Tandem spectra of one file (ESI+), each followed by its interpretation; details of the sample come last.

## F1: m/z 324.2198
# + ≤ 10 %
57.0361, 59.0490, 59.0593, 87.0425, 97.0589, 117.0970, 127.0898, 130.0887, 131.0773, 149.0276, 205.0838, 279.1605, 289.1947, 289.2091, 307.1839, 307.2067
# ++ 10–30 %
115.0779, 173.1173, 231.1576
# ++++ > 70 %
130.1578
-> Small ions: 59.0490 C3H7O+. Eluted at 8.2 min.

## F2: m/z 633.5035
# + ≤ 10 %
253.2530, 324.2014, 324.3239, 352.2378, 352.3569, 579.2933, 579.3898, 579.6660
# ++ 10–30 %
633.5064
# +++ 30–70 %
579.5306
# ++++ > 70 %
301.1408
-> Tentative composition C37H70NaO6+. A better scan would help confirm this. Eluted at 8.2 min.

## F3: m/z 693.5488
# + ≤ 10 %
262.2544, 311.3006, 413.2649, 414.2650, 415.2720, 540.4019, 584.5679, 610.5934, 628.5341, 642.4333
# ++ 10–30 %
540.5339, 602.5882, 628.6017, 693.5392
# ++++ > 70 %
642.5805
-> Reads as inorganic or metal-containing ion. Eluted at 8.1 min.

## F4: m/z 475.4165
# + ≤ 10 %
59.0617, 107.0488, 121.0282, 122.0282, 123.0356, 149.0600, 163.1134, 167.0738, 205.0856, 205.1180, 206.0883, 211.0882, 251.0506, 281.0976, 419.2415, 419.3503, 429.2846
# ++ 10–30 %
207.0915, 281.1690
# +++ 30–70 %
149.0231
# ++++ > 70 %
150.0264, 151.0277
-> Tentative composition C31H55O3+. A better scan would help confirm this. Some main peaks are unassigned, so the spectrum may be mixed. Eluted at 8.1 min.

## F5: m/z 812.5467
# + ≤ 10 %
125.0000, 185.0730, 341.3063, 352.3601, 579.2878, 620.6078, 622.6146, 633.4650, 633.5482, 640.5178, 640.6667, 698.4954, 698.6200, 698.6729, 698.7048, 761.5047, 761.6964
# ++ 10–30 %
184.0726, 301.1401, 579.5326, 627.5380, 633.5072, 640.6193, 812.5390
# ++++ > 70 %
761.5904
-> Tentative composition C44H79NO10P+. Eluted at 8.2 min.

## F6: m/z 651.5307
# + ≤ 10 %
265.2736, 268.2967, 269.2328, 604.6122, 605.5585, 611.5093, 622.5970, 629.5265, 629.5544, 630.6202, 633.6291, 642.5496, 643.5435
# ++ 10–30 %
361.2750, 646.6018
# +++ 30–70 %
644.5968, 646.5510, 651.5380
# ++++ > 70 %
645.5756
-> Reads as inorganic or metal-containing ion. Eluted at 8.4 min.

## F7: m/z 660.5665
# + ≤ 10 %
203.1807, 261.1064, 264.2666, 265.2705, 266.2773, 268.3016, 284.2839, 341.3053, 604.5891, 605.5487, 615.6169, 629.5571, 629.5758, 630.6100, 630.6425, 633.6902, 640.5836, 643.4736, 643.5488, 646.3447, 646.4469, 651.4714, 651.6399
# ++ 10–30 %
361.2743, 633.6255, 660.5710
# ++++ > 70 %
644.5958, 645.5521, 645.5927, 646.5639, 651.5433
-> Reads as inorganic or metal-containing ion. Eluted at 8.5 min.

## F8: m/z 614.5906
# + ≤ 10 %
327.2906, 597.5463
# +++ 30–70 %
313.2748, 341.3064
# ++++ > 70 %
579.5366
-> Candidate ion formulas, none certain: C41H76NO2+ (score 0.47, explains 100%). Eluted at 8.3 min.

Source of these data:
Sample origin: Mus musculus
Time: 1 year old
Method: QTOF positive mode
Sex: female
Genotype: ABCA1/ABCG1 double knockout, macrophage specific (LysM Cre)
Material: retinal tissue
Dataset: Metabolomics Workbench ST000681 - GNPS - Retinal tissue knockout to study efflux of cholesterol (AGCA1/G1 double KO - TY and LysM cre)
